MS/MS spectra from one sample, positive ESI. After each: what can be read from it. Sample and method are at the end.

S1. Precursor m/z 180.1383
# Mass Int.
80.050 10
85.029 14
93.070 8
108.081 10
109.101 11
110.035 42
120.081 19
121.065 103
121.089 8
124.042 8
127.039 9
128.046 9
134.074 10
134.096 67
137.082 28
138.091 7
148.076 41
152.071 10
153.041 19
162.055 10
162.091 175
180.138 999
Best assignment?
Ion formula probably C11H18NO+. RT 66 s.

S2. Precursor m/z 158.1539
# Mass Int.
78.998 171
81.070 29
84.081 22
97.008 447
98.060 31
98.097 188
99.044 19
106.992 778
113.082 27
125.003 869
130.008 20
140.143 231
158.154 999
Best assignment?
Ion formula probably C9H20NO+. A better scan would help confirm this. Some main peaks are unassigned, so the spectrum may be mixed. RT 67 s.

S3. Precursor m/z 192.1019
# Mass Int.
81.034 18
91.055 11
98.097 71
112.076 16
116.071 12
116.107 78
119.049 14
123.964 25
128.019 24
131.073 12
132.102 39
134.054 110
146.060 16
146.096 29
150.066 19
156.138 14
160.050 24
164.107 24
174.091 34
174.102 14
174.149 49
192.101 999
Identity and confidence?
Ion formula probably C11H14NO2+. RT 68 s.

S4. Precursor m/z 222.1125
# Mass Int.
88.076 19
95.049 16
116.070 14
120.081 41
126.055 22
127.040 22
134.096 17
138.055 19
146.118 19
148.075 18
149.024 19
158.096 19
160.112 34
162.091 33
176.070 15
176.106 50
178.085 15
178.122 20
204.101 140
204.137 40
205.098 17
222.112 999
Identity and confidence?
Ion C12H16NO3+, likely [M+H]+ of C12H15NO3; structure open. A better scan would help confirm this. Confidence 0.77. RT 68 s.
Peaks:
  222.112 C12H16NO3+ precursor
  178.122 C11H16NO+
  162.091 C10H12NO+
  160.112 C11H14N+
  158.096 C11H12N+
  149.024 C8H5O3+
  148.075 C9H10NO+
  138.055 C7H8NO2+
  134.096 C9H12N+
  127.040 C6H7O3+
  126.055 C6H8NO2+
  120.081 C8H10N+
  116.070 C5H10NO2+
  95.049 C6H7O+
  88.076 C4H10NO+

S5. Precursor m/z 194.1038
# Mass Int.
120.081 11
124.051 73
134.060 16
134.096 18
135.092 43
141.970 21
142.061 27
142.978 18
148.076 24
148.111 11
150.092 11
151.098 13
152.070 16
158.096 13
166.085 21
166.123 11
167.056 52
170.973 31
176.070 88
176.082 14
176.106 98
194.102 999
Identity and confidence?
Ion formula C8H12N5O+; adduct and structure open. A better scan would help confirm this. RT 68 s.

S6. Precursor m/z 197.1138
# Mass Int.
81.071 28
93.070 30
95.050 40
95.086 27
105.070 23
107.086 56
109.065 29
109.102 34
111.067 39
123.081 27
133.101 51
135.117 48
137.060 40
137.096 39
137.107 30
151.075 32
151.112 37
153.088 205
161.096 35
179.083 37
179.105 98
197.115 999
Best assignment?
Ion formula probably C7H13N6O+. A better scan would help confirm this. RT 78 s.

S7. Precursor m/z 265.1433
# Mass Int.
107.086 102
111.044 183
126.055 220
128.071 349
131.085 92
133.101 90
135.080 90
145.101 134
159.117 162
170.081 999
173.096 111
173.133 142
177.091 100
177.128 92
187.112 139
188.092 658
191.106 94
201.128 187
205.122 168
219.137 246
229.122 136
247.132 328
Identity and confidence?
Ion C15H21O4+, likely [M+H]+ of C15H20O4; structure open. RT 79 s.

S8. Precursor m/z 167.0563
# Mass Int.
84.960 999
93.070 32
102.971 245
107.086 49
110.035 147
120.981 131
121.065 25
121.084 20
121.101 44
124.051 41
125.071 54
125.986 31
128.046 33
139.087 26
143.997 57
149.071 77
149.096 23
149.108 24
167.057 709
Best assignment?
Ion formula probably C6H7N4O2+. Some main peaks are unassigned, so the spectrum may be mixed. RT 81 s.

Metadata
Source given for the study: environmental samples
Acquired on: Q Exactive
Preparation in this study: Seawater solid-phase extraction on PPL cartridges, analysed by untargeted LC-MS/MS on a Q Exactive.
Extract: PPL solid-phase extraction
Material: coastal sea water DOM
Data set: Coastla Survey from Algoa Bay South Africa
